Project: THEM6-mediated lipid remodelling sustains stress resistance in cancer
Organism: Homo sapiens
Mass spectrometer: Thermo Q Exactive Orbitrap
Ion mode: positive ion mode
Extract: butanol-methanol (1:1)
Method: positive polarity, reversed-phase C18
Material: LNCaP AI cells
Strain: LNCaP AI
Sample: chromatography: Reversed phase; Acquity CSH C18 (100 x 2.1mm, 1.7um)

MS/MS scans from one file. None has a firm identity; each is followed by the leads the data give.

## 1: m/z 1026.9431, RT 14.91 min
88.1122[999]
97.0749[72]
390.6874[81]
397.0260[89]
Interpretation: Best ion formula, uncertain: C66H124NO6+. (p = 0.81)

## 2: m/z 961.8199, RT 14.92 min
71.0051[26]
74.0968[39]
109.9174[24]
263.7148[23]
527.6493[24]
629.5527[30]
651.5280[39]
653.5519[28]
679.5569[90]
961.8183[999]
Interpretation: Composition C61H110NaO6+; not identified further. Another ion of the same compound would help confirm this.

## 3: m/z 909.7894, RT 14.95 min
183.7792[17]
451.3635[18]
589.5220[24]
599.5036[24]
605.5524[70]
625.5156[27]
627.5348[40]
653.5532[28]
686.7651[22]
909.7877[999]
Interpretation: Best ion formula, uncertain: C57H106NaO6+.
Peak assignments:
- m/z 589.5220 C38H69O4+
- m/z 605.5524 C39H73O4+
- m/z 625.5156 C39H70NaO4+
- m/z 909.7877 C57H106NaO6+ precursor

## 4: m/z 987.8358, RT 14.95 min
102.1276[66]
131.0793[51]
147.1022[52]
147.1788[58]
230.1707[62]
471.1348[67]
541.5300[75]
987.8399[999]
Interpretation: Composition C63H112NaO6+; not identified further. Another ion of the same compound would help confirm this.

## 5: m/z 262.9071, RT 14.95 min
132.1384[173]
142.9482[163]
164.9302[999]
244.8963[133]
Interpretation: Likely inorganic or metal-containing ion. (p = 0.80)

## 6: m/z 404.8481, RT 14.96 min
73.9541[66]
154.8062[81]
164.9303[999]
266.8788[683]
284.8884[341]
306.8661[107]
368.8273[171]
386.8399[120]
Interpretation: Likely inorganic or metal-containing ion. (p = 0.80)

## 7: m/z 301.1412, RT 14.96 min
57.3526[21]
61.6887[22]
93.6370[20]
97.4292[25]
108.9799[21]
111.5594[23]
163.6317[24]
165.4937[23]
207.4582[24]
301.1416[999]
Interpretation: Composition C16H22NaO4+; not identified further. Another ion of the same compound would help confirm this.

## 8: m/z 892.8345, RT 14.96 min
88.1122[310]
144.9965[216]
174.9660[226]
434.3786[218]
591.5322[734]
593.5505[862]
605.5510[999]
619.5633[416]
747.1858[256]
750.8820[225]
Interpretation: Best ion formula, uncertain: C56H110NO6+. This spectrum alone may not be enough to confirm it. (p = 0.72).
Peak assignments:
- m/z 434.3786 C31H48N+
- m/z 593.5505 C38H73O4+
- m/z 605.5510 C39H73O4+

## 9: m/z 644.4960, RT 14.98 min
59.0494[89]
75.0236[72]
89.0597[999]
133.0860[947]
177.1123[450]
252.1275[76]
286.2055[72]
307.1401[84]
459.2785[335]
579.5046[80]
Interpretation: Ion C32H70NO11+, likely [M+NH4]+ of C32H66O11; structure open. Class: Organooxygen compounds. (p = 0.87).
Chance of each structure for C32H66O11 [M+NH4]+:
- CCCCCCCCCCCCOCCOCCOCCOCCOCCOCCOCCOCCOCCOCCO (37%)
- CC(C)CC(C)CC(CC(C)C)OCCOCCOCCOCCOCCOCCOCCOCCOCCOCCO (6%)
- CCCCCCCCCCC(C)OCCOCCOCCOCCOCCOCCOCCOCCOCCOCCO (in silico) (4%)
- something else (53%)
Peak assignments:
- m/z 59.0494 C3H7O+
- m/z 89.0597 C4H9O2+
- m/z 133.0860 C6H13O3+
- m/z 177.1123 C8H17O4+
- m/z 307.1401 C13H23O8+

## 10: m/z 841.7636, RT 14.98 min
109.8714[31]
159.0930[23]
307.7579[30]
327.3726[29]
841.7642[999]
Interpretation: Composition C53H102NaO5+; not identified further. Another ion of the same compound would help confirm this.

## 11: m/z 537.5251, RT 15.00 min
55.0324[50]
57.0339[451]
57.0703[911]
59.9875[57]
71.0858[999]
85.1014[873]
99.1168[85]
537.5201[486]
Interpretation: Best ion formula, uncertain: C35H69O3+. (p = 0.60).
Peak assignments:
- m/z 57.0339 C3H5O+
- m/z 57.0703 C4H9+
- m/z 71.0858 C5H11+
- m/z 85.1014 C6H13+
- m/z 99.1168 C7H15+
- m/z 537.5201 C35H69O3+ precursor

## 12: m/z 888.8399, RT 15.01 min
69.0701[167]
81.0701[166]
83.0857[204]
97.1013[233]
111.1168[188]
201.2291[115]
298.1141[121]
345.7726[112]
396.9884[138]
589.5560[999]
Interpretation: Best ion formula, uncertain: C57H110NO5+.
Peak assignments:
- m/z 69.0701 C5H9+
- m/z 81.0701 C6H9+
- m/z 83.0857 C6H11+
- m/z 97.1013 C7H13+
- m/z 111.1168 C8H15+
- m/z 589.5560 C39H73O3+

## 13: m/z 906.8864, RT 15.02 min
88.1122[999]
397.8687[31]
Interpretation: Best ion formula, uncertain: C58H116NO5+. (p = 0.72)

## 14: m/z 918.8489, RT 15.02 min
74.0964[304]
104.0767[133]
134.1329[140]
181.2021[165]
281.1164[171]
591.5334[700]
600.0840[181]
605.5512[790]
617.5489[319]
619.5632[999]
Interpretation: Composition C58H112NO6+; not identified further. Class: Glycerolipids. (p = 0.99).
Peak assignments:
- m/z 591.5334 C38H71O4+
- m/z 605.5512 C39H73O4+
- m/z 617.5489 C40H73O4+

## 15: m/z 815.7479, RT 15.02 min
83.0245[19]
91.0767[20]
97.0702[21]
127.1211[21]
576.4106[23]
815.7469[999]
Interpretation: Composition C51H100NaO5+; not identified further. Another ion of the same compound would help confirm this.
